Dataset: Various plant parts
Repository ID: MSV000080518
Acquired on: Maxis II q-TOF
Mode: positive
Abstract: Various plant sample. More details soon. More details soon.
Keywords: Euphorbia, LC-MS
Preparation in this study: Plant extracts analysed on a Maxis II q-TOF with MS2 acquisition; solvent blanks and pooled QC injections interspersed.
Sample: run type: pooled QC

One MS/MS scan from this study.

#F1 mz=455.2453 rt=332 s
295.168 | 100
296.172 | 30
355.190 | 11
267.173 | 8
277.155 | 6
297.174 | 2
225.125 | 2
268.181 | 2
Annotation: Ranked ion formulas (unconfirmed): C28H31N4O2+ (97% of fragment height).
